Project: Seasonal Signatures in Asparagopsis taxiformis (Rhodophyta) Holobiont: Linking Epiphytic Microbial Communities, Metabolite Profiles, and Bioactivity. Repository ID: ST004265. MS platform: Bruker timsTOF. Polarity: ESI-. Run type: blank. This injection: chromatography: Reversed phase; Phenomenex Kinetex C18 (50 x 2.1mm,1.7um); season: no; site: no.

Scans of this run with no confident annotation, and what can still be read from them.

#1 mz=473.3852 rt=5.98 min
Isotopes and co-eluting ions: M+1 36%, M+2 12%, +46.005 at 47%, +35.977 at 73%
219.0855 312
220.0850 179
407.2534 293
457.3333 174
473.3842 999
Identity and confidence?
Tentative composition C27H53O6-. Another ion of the same compound would help confirm this.

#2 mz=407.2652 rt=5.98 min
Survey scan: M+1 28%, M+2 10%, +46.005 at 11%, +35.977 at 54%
152.9692 45
389.2544 999 C20H37O7- (H2O lost)
390.2585 300
407.2656 475 C20H39O8- (precursor)
Best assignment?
Tentative composition C20H39O8-. This scan alone may not settle the call. (p = 0.79)

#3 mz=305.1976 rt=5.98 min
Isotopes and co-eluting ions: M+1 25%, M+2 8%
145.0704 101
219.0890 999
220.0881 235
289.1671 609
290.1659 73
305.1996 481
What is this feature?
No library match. Candidate ion formulas, none certain: C16H25N4O2-, score 0.08.

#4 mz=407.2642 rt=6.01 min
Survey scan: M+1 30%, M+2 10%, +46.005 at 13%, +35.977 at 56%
152.9671 58 C2HO8-
211.9898 57
355.7147 41
389.2543 999 C20H37O7- (H2O lost)
390.2582 299
391.2376 78
391.2597 167
407.2651 338 C20H39O8- (precursor)
Which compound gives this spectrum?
Tentative composition C20H39O8-. This scan alone may not settle the call. (p = 0.79)

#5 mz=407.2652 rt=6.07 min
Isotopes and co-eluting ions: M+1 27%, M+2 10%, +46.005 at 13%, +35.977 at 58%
389.2543 999 C20H37O7- (H2O lost)
390.2568 215
391.2440 45
391.2588 56
407.2631 295 C20H39O8- (precursor)
Best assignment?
Tentative composition C20H39O8-. This scan alone may not settle the call. (p = 0.79)

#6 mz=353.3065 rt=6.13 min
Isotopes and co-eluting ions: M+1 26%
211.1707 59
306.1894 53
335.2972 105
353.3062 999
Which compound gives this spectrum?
C22H41O3-; most likely C22H42O3 as [M-H]-. No structure assigned.

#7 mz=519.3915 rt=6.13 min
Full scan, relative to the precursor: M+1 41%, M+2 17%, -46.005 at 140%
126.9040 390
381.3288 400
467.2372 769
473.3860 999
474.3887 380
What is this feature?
Tentative composition C28H55O8-. Some main peaks are unassigned, so the spectrum may be mixed.

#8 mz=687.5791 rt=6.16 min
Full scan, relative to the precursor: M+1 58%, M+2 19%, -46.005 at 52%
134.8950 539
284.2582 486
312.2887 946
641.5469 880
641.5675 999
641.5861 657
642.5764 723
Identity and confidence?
Likely inorganic or metal-containing ion. (p = 0.80)

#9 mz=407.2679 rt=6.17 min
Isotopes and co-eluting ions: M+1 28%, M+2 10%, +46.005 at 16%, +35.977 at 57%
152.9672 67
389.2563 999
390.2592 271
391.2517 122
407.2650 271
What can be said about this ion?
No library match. Candidate ion formulas, none certain: C21H35N4O4-, score 0.18. Losses from the precursor: H2O to 389.2563.

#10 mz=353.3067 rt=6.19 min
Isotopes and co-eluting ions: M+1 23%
211.1700 44 C13H23O2- (C9H18O lost)
279.0846 26
335.2964 72 C22H39O2- (H2O lost)
336.2895 30
336.3029 29
353.3053 999 C22H41O3- (precursor)
Which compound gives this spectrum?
C22H41O3-; most likely C22H42O3 as [M-H]-. No structure assigned. (p = 0.74).
Ranked candidates for C22H42O3 [M-H]-: 33% 12-(3-octyloxiran-2-yl)dodecanoic acid, CCCCCCCCC1OC1CCCCCCCCCCCC(=O)O; 12% 15-oxodocosanoic acid, CCCCCCCC(=O)CCCCCCCCCCCCCC(=O)O; 3% 14-oxodocosanoic acid, CCCCCCCCC(=O)CCCCCCCCCCCCC(=O)O; 52% something else

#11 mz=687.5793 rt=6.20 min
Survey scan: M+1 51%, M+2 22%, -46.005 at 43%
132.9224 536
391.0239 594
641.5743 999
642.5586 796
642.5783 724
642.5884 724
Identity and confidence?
Likely inorganic or metal-containing ion. This scan alone may not settle the call. (p = 0.78)

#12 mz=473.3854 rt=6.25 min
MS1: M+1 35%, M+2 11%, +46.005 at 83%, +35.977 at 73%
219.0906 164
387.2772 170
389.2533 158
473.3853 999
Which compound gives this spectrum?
Tentative composition C27H53O6-.

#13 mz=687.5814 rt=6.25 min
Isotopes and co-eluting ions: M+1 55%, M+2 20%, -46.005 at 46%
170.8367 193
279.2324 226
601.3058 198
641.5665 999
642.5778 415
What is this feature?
Likely inorganic or metal-containing ion. This scan alone may not settle the call. (p = 0.78)

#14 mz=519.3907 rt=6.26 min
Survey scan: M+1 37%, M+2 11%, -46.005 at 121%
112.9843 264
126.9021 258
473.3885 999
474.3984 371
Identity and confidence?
Tentative composition C28H55O8-. This scan alone may not settle the call.

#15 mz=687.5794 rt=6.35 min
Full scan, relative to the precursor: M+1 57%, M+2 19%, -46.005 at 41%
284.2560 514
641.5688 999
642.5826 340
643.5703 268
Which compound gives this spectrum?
Likely inorganic or metal-containing ion. This scan alone may not settle the call. (p = 0.78)

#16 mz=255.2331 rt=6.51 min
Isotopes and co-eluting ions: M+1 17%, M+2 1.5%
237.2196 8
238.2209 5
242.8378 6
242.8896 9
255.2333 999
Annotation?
Tentative composition C16H31O2-.

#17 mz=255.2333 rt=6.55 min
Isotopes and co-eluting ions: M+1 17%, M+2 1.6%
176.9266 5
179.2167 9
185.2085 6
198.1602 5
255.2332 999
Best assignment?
Ion formula C16H31O2-; adduct and structure open.

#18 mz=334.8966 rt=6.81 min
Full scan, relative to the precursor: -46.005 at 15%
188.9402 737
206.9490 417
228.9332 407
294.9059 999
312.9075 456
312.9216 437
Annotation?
Likely inorganic or metal-containing ion. (p = 0.80)

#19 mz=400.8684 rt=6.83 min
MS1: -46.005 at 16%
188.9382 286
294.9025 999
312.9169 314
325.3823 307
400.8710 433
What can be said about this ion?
Likely inorganic or metal-containing ion. (p = 0.80)

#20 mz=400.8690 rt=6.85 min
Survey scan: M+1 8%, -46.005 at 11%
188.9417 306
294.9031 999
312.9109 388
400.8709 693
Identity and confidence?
Likely inorganic or metal-containing ion. (p = 0.80)

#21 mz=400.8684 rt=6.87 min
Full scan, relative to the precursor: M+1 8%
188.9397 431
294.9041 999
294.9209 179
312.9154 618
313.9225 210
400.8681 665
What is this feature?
Likely inorganic or metal-containing ion. (p = 0.80)

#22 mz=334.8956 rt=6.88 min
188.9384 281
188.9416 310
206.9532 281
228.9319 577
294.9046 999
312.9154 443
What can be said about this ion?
Likely inorganic or metal-containing ion. (p = 0.80)
